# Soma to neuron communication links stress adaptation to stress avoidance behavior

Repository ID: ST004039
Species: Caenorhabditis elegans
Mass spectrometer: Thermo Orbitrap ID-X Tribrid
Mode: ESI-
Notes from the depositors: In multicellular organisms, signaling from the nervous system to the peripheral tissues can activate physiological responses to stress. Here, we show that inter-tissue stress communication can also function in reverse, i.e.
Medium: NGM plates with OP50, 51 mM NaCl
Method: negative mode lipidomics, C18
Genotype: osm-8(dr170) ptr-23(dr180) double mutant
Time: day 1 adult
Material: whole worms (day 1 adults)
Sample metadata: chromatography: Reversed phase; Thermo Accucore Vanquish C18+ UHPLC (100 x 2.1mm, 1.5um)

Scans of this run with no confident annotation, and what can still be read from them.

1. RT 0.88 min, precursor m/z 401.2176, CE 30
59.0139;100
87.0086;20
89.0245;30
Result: Ion formula C20H33O8-; adduct and structure open. Estimated probability 1.00. The spectrum may be mixed.
Fragment ions: 59.0139: C2H3O2- | 87.0086: C3H3O3- | 89.0245: C3H5O3-

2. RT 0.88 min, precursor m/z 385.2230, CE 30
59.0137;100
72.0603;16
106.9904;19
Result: Best ion formula, uncertain: C20H33O7-. Estimated probability 0.64. The spectrum may be mixed.
Fragment ions: 59.0137: C2H3O2-

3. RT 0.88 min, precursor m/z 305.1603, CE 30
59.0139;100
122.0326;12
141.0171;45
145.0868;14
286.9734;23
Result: Best ion formula, uncertain: C14H25O7-. Estimated probability 0.84. The spectrum may be mixed.
Fragment ions: 59.0139: C2H3O2- | 145.0868: C7H13O3-

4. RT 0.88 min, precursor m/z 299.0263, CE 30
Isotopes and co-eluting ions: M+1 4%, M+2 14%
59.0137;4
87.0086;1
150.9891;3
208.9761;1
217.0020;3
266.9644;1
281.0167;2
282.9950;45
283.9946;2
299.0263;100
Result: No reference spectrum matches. Ranked ion formulas (unconfirmed): C9H7N4O8- (60% of fragment height). Top candidate: [M-H]- of C9H8N4O8. If C9H7N4O8-: peaks explained: 150.9891 C3H3O7-, 59.0137 C2H3O2-.

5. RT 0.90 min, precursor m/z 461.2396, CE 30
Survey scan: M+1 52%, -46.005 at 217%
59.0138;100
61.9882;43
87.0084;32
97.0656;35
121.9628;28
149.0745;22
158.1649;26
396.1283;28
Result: Best ion formula, uncertain: C22H37O10-. A better scan would help confirm this. Estimated probability 0.88.
Fragment ions: 59.0138: C2H3O2- | 87.0084: C3H3O3- | 97.0656: C6H9O-

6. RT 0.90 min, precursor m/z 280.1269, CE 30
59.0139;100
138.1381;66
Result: Ion C15H19O5-, likely [M-H]- of C15H20O5; structure open. The selected precursor is its M+1 isotope peak. Estimated probability 0.93. The spectrum may be mixed.

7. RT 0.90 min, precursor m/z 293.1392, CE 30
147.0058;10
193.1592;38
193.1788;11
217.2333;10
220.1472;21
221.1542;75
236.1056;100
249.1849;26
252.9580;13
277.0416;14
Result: Best ion formula, uncertain: C16H21O5-. Estimated probability 0.68. The spectrum may be mixed.
Fragment ions: 193.1592: C13H21O- (C3O4 lost) | 220.1472: C14H20O2-• | 221.1542: C14H21O2- (C2O3 lost) | 236.1056: C13H16O4-•

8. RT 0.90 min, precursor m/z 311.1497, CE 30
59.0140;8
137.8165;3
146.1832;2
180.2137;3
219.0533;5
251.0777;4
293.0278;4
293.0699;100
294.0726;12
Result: Best ion formula, uncertain: C16H23O6-. Another ion of the same compound would help confirm this. Some main peaks are unassigned, so the spectrum may be mixed. The spectrum may be mixed.

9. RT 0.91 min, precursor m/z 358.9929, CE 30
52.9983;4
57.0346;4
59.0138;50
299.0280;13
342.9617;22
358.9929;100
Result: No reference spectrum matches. Ranked ion formulas (unconfirmed): C13H12ClN2O4S2- (71% of fragment height). The spectrum may be mixed.

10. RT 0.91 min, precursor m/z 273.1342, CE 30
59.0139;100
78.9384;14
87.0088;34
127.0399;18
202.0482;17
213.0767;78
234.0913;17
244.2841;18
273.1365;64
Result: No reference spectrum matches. Ranked ion formulas (unconfirmed): C13H21O6- (73% of fragment height). Top candidate: [M-H]- of C13H22O6. If C13H21O6-: main product ions: 213.0767 C10H13O5-, 127.0399 C6H7O3-, 87.0088 C3H3O3-, 59.0139 C2H3O2-. The spectrum may be mixed.

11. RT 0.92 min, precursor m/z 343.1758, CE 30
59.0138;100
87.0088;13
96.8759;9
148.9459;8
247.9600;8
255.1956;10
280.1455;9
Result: Best ion formula, uncertain: C17H27O7-. Estimated probability 0.89. The spectrum may be mixed.
Fragment ions: 59.0138: C2H3O2- | 87.0088: C3H3O3- | 255.1956: C15H27O3- (C2O4 lost)

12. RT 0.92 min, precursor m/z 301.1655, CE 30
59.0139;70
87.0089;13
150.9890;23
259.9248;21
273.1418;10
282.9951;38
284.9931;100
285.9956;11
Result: Best ion formula, uncertain: C15H25O6-. The spectrum may be mixed.

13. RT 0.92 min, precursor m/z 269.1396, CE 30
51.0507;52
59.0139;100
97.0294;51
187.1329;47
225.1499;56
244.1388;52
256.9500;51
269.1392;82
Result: Best ion formula, uncertain: C14H21O5-. A better scan would help confirm this. Estimated probability 0.83. The spectrum may be mixed.
Fragment ions: 59.0139: C2H3O2- | 97.0294: C5H5O2- | 187.1329: C10H19O3- (C4H2O2 lost) | 225.1499: C13H21O3- (CO2 lost) | 269.1392: precursor

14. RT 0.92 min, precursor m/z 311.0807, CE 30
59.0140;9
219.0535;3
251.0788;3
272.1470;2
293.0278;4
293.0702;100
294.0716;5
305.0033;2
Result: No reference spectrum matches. Formula: undetermined. Losses from the precursor: H2O to 293.0702. The spectrum may be mixed.

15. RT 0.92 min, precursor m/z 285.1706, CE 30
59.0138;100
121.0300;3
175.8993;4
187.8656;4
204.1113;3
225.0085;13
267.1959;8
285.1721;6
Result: Best ion formula, uncertain: C15H25O5-. Estimated probability 0.57. The spectrum may be mixed.
Fragment ions: 59.0138: C2H3O2- | 285.1721: precursor
